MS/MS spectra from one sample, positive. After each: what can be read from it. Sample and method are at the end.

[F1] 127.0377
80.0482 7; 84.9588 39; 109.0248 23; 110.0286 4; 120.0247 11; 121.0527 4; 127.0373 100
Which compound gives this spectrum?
Tentative composition C6H7O3+. This scan alone may not settle the call. Elutes at 660 s.

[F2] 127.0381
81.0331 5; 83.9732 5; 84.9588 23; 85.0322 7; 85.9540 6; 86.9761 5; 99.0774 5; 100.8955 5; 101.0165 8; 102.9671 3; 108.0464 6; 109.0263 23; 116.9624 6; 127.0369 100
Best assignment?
Tentative composition C6H7O3+. This scan alone may not settle the call. Elutes at 661 s.

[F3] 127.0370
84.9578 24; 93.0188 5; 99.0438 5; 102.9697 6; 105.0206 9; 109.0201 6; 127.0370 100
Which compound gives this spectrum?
Likely inorganic or metal-containing ion. This scan alone may not settle the call. Estimated probability 0.75. Elutes at 665 s.

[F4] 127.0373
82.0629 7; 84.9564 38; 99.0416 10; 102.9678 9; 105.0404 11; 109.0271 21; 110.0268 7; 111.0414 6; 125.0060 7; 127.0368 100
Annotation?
Likely inorganic or metal-containing ion. This scan alone may not settle the call. Estimated probability 0.71. Elutes at 665 s.

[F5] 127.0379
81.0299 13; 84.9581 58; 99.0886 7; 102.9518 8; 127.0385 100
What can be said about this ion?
Tentative composition C6H7O3+. This scan alone may not settle the call. Elutes at 667 s.

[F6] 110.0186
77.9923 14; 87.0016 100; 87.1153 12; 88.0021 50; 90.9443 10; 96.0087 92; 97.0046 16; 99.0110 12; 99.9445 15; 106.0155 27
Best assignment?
Likely magnesium adduct ion: MgC2H7O2Na+. This scan alone may not settle the call. Estimated probability 0.80. Elutes at 670 s.

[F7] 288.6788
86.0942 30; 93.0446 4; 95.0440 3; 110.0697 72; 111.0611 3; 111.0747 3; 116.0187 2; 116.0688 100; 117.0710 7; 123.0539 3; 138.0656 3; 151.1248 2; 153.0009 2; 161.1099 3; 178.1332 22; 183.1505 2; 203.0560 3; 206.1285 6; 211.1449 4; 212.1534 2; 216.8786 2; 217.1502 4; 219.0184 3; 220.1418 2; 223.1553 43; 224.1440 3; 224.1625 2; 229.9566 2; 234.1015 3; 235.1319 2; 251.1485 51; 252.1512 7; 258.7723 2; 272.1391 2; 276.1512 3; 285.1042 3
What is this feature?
Fragments with one fitting formula: 86.0942 C5H12N+. Commonly read as 86.0942 (leucine or isoleucine immonium), though other structures fit. Elutes at 671 s.

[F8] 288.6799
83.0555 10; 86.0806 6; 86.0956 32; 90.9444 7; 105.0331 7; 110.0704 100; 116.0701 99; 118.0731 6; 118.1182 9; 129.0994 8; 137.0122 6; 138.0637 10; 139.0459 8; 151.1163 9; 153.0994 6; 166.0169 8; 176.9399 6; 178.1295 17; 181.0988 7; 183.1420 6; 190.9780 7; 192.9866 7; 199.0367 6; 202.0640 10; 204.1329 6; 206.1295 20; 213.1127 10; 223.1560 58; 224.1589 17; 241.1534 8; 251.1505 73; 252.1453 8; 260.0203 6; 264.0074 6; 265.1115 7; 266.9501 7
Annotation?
Fragments with one fitting formula: 86.0956 C5H12N+. Commonly read as 86.0956 (leucine or isoleucine immonium), though other structures fit. Elutes at 672 s.

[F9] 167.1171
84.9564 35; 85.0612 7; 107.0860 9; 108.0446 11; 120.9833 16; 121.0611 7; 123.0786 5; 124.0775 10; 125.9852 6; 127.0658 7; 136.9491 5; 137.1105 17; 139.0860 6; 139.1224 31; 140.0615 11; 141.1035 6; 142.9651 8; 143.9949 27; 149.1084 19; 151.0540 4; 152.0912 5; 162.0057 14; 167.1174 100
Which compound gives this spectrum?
Tentative composition C9H15N2O+. This scan alone may not settle the call. Elutes at 673 s.

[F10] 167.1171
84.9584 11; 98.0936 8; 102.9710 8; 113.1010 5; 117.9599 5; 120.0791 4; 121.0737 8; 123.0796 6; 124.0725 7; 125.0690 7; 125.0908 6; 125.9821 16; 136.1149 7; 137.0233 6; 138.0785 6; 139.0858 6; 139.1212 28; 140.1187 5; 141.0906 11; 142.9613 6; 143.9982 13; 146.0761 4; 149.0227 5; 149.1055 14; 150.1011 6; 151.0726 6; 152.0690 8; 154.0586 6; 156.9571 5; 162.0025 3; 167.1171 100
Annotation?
Tentative composition C9H15N2O+. This scan alone may not settle the call. Elutes at 674 s.

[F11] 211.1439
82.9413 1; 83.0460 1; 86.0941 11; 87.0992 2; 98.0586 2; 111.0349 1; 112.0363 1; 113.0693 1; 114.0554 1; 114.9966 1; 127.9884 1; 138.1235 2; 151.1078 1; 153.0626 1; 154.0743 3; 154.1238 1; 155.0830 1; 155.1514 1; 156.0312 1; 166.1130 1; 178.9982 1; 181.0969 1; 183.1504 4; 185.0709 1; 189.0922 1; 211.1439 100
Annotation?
Composition C11H19N2O2+; not identified further. Elutes at 675 s.

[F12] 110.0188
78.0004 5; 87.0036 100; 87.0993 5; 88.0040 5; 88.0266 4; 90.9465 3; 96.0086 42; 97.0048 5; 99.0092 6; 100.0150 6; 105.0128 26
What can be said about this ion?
Likely magnesium adduct ion: MgC2H7O2Na+. This scan alone may not settle the call. Estimated probability 0.80. Elutes at 677 s.

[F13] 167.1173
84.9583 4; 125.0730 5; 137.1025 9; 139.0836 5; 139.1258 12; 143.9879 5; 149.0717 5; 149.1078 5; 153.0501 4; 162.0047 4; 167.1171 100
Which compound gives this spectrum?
Tentative composition C9H15N2O+. This scan alone may not settle the call. Elutes at 681 s.

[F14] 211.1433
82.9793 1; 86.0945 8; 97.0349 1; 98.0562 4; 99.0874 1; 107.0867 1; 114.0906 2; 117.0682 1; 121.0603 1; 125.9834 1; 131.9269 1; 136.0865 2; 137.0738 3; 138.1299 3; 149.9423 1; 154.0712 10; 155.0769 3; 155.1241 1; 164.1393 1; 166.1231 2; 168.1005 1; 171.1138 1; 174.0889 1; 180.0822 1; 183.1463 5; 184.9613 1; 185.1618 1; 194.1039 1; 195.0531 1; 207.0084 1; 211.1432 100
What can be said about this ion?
[M+H]+ of C11H18N2O2; a weak lead is Cyclo(proline-leucine), CC(C)CC1NC(=O)C2CCCN2C1=O or something close to it. Likely class: Carboxylic acids and derivatives. Estimated probability 0.58. Elutes at 682 s.
Ranked candidates for C11H18N2O2 [M+H]+: Cyclo(proline-leucine), CC(C)CC1NC(=O)C2CCCN2C1=O: 58%; CCCCC1NC(=O)C2CCCN2C1=O: 3%; none of these: 39%
Assigned peaks: 86.0945 C5H12N+; 114.0906 C6H12NO+; 117.0682 C9H9+; 166.1231 C10H16NO+; 168.1005 C9H14NO2+; 183.1463 C10H19N2O+; 211.1432 C11H19N2O2+ (precursor)

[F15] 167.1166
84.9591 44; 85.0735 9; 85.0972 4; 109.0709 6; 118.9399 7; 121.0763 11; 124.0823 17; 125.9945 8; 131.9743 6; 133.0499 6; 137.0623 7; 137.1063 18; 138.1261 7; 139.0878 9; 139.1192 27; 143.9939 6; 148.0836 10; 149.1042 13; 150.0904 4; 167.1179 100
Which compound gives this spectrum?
Tentative composition C9H15N2O+. This scan alone may not settle the call. Elutes at 682 s.

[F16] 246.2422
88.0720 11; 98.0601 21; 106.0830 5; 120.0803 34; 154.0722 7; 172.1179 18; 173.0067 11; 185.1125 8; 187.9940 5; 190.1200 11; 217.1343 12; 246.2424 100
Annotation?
Tentative composition C14H32NO2+. This scan alone may not settle the call. Elutes at 683 s.

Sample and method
Species: Escherichia coli
Acquired on: maXis 4G
Study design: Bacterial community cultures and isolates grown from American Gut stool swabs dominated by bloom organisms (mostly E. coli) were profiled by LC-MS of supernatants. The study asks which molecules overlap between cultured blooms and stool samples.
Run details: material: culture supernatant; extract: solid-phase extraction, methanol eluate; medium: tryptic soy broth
Study: AMG Bloom Attack
